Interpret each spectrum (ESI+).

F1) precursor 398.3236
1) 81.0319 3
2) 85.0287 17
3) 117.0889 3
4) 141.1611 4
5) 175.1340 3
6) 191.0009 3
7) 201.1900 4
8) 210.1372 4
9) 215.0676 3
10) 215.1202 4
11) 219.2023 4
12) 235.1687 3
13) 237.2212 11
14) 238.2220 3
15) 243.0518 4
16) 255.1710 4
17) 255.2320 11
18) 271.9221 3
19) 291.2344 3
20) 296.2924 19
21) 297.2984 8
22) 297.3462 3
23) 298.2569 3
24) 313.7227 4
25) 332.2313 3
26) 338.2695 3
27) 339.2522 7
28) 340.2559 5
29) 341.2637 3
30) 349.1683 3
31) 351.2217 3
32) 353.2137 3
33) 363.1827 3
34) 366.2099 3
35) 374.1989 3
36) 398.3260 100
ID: Tentative composition C23H44NO4+. This scan alone may not settle the call. Eluted at 5.9 min.

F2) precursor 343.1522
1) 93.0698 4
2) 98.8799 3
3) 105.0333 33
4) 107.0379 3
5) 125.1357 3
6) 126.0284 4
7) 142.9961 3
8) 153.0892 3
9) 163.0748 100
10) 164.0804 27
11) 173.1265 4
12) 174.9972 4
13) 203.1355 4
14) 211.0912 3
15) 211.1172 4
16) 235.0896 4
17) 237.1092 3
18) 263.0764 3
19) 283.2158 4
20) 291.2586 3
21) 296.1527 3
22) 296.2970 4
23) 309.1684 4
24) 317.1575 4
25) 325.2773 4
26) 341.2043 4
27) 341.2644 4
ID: Tentatively Di(propylene glycol) dibenzoate, CC(COCC(C)OC(=O)c1ccccc1)OC(=O)c1ccccc1 (C20H22O5, [M+H]+). This scan alone may not settle the call. Eluted at 5.9 min.
Peak assignments: 105.0333 = C7H5O+; 163.0748 = C10H11O2+
Chance of each structure for C20H22O5 [M+H]+: Di(propylene glycol) dibenzoate, CC(COCC(C)OC(=O)c1ccccc1)OC(=O)c1ccccc1, p=59%; 2-(2-benzoyloxypropoxy)propyl benzoate, CC(COC(=O)c1ccccc1)OCC(C)OC(=O)c1ccccc1, p=8%; 3-(3-benzoyloxypropoxy)propyl benzoate, O=C(OCCCOCCCOC(=O)c1ccccc1)c1ccccc1, p=4%; not listed, p=29%

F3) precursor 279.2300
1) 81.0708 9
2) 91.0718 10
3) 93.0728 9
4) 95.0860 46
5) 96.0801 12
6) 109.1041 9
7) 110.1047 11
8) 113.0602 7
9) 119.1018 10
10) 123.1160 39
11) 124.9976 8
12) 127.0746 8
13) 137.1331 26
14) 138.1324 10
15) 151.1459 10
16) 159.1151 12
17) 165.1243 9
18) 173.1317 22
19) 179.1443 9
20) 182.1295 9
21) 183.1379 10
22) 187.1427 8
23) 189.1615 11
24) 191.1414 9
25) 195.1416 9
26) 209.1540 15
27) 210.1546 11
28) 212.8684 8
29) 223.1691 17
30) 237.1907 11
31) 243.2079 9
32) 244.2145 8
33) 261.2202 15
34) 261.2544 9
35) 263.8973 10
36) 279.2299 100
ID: Ion formula C18H31O2+; adduct and structure open. Eluted at 5.9 min.

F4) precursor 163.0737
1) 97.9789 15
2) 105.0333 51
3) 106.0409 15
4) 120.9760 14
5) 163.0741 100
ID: Tentative composition C10H11O2+. Eluted at 5.9 min.
Peak assignments: 105.0333 = C7H5O+ (C3H6O lost); 163.0741 = C10H11O2+ precursor
Chance of each structure for C10H10O2 [M+H]+: Benzoylacetone, CC(=O)CC(=O)c1ccccc1, p=32%; not listed, p=68%

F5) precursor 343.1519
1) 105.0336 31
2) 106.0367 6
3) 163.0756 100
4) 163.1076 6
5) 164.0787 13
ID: Tentatively Di(propylene glycol) dibenzoate, CC(COCC(C)OC(=O)c1ccccc1)OC(=O)c1ccccc1 (C20H22O5, [M+H]+). This scan alone may not settle the call. Eluted at 6.0 min.
Peak assignments: 105.0336 = C7H5O+; 163.0756 = C10H11O2+
Chance of each structure for C20H22O5 [M+H]+: Di(propylene glycol) dibenzoate, CC(COCC(C)OC(=O)c1ccccc1)OC(=O)c1ccccc1, p=50%; 2-(2-benzoyloxypropoxy)propyl benzoate, CC(COC(=O)c1ccccc1)OCC(C)OC(=O)c1ccccc1, p=8%; 3-(3-benzoyloxypropoxy)propyl benzoate, O=C(OCCCOCCCOC(=O)c1ccccc1)c1ccccc1, p=6%; 3-(2-benzoyloxypropoxy)propyl benzoate, CC(COCCCOC(=O)c1ccccc1)OC(=O)c1ccccc1, p=3%; not listed, p=33%

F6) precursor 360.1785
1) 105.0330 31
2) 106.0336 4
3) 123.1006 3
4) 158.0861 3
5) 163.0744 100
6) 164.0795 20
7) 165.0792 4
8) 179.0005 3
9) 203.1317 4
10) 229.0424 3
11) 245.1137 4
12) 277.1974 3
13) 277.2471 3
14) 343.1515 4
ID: Ion formula C20H26NO5+; adduct and structure open. This scan alone may not settle the call. Eluted at 6.0 min.
Peak assignments: 105.0330 = C7H5O+; 163.0744 = C10H11O2+

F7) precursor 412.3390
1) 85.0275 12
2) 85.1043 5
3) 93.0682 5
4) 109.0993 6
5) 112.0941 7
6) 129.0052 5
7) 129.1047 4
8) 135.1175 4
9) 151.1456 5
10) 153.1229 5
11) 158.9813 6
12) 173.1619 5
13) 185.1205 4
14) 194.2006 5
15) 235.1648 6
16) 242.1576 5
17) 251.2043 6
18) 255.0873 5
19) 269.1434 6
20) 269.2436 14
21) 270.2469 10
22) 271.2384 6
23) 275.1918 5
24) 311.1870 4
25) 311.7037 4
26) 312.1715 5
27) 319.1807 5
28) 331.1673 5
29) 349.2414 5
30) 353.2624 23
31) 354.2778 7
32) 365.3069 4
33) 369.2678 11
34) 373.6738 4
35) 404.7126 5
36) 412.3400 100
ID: Tentative composition C24H46NO4+. This scan alone may not settle the call. Eluted at 6.1 min.

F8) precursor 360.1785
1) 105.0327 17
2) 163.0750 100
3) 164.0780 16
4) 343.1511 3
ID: Tentatively Di(propylene glycol) dibenzoate, CC(COCC(C)OC(=O)c1ccccc1)OC(=O)c1ccccc1 (C20H22O5, [M+NH4]+). Class: Benzene and substituted derivatives. Eluted at 6.1 min.
Peak assignments: 105.0327 = C7H5O+; 163.0750 = C10H11O2+
Chance of each structure for C20H22O5 [M+NH4]+: Di(propylene glycol) dibenzoate, CC(COCC(C)OC(=O)c1ccccc1)OC(=O)c1ccccc1, p=61%; 2-(2-benzoyloxypropoxy)propyl benzoate, CC(COC(=O)c1ccccc1)OCC(C)OC(=O)c1ccccc1, p=14%; 2-(1-benzoyloxypropan-2-yloxy)propyl benzoate, CC(COC(=O)c1ccccc1)OC(C)COC(=O)c1ccccc1, p=6%; 3-(3-benzoyloxypropoxy)propyl benzoate, O=C(OCCCOCCCOC(=O)c1ccccc1)c1ccccc1, p=4%; not listed, p=15%

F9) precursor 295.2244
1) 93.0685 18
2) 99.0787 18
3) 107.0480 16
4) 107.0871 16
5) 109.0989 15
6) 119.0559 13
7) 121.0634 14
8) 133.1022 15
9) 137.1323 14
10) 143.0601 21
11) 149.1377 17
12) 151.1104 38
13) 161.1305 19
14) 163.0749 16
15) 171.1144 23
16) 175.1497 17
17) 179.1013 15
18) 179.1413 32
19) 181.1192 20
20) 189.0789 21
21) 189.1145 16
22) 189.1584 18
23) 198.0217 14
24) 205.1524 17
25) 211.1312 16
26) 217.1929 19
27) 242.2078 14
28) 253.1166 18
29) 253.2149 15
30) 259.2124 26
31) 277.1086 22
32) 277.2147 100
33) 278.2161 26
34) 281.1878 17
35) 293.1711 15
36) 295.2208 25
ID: Tentative composition C18H31O3+. Much of the strong signal is not assigned to this ion. Eluted at 6.1 min.

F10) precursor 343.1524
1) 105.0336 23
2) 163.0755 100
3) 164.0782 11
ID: Tentatively Di(propylene glycol) dibenzoate, CC(COCC(C)OC(=O)c1ccccc1)OC(=O)c1ccccc1 (C20H22O5, [M+H]+). Class: Benzene and substituted derivatives. Eluted at 6.1 min.
Peak assignments: 105.0336 = C7H5O+; 163.0755 = C10H11O2+
Chance of each structure for C20H22O5 [M+H]+: Di(propylene glycol) dibenzoate, CC(COCC(C)OC(=O)c1ccccc1)OC(=O)c1ccccc1, p=61%; 2-(2-benzoyloxypropoxy)propyl benzoate, CC(COC(=O)c1ccccc1)OCC(C)OC(=O)c1ccccc1, p=11%; 3-(3-benzoyloxypropoxy)propyl benzoate, O=C(OCCCOCCCOC(=O)c1ccccc1)c1ccccc1, p=10%; 2-(1-benzoyloxypropan-2-yloxy)propyl benzoate, CC(COC(=O)c1ccccc1)OC(C)COC(=O)c1ccccc1, p=9%; not listed, p=9%

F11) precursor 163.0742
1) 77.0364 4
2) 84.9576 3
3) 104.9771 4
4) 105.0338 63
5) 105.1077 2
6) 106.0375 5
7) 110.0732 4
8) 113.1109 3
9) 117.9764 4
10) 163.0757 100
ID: Ion C10H11O2+, likely [M+H]+ of C10H10O2; structure open. This scan alone may not settle the call. Eluted at 6.1 min.
Peak assignments: 105.0338 = C7H5O+ (C3H6O lost); 163.0757 = C10H11O2+ precursor
Chance of each structure for C10H10O2 [M+H]+: Allyl benzoate, C=CCOC(=O)c1ccccc1, p=31%; Benzoylacetone, CC(=O)CC(=O)c1ccccc1, p=7%; cyclopropyl benzoate, O=C(OC1CC1)c1ccccc1, p=5%; not listed, p=57%

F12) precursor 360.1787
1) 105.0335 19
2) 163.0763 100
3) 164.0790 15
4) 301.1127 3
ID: Tentatively Di(propylene glycol) dibenzoate, CC(COCC(C)OC(=O)c1ccccc1)OC(=O)c1ccccc1 (C20H22O5, [M+NH4]+). Eluted at 6.1 min.
Peak assignments: 105.0335 = C7H5O+; 163.0763 = C10H11O2+
Chance of each structure for C20H22O5 [M+NH4]+: Di(propylene glycol) dibenzoate, CC(COCC(C)OC(=O)c1ccccc1)OC(=O)c1ccccc1, p=62%; 2-(2-benzoyloxypropoxy)propyl benzoate, CC(COC(=O)c1ccccc1)OCC(C)OC(=O)c1ccccc1, p=14%; 2-(1-benzoyloxypropan-2-yloxy)propyl benzoate, CC(COC(=O)c1ccccc1)OC(C)COC(=O)c1ccccc1, p=6%; 3-(3-benzoyloxypropoxy)propyl benzoate, O=C(OCCCOCCCOC(=O)c1ccccc1)c1ccccc1, p=4%; not listed, p=14%

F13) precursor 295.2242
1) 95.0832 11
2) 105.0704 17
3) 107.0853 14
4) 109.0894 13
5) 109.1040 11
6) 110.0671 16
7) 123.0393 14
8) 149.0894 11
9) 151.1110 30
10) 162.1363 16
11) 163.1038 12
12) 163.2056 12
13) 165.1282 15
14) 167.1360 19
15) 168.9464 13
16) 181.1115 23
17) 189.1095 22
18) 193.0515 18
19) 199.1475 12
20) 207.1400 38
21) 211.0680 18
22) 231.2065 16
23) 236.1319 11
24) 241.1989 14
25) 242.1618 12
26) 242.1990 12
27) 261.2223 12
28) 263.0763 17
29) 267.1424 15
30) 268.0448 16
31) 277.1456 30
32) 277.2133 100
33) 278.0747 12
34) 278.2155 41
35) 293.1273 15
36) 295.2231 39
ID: Ion formula C18H31O3+; adduct and structure open. This scan alone may not settle the call. Much of the strong signal is not assigned to this ion. Eluted at 6.1 min.

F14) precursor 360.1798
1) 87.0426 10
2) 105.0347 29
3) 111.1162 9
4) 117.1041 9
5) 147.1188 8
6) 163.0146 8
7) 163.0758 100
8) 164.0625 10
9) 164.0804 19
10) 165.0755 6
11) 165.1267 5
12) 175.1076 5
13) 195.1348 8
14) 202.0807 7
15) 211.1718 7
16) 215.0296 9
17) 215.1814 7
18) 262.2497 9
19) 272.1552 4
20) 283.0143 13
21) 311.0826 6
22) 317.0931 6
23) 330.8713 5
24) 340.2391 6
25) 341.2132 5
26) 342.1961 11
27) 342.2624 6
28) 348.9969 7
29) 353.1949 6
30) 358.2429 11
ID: Ion formula C20H26NO5+; adduct and structure open. This scan alone may not settle the call. Eluted at 6.2 min.
Peak assignments: 87.0426 = C4H7O2+; 105.0347 = C7H5O+; 111.1162 = C8H15+; 147.1188 = C11H15+; 163.0758 = C10H11O2+; 165.0755 = C6H13O5+; 165.1267 = C11H17O+; 215.1814 = C16H23+

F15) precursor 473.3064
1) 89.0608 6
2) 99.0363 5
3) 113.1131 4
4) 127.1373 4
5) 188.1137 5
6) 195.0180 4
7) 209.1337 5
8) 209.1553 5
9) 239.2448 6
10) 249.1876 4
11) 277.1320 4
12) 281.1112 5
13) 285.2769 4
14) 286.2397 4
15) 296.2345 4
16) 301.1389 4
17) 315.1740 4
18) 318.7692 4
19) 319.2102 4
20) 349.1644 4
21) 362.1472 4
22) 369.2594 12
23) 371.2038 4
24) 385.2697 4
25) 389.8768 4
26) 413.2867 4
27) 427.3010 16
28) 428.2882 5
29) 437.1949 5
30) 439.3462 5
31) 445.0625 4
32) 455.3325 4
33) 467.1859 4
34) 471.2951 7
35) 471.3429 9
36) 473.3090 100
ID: Neutral losses: CH3NO to 428.2882, CH2O2 to 427.3010, C2H4O2 to 413.2867. By mass alone: 89.0608 C4H9O2+. Often a marker: 89.0608 (polyethylene glycol unit); isomers are possible. Eluted at 6.3 min.

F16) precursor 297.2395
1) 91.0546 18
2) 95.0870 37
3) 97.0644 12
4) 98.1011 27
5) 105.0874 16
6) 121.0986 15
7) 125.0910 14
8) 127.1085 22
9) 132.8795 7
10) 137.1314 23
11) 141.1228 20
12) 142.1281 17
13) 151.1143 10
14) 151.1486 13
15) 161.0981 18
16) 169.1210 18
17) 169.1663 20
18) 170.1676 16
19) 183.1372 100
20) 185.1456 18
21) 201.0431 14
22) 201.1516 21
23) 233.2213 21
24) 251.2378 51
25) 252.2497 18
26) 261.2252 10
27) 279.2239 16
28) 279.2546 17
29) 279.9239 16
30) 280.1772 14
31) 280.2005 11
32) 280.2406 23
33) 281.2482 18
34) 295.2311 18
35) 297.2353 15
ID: Ion formula C18H33O3+; adduct and structure open. This scan alone may not settle the call. Eluted at 6.4 min.

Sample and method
Organism: Homo sapiens
Mass spectrometer: maXis
Sample metadata: material: skin swab, armpit; time: Week 4; clinical group: healthy; method: reverse phase C18, positive ESI, Maxis Impact II
Data set: Lululemon clothes study
Repository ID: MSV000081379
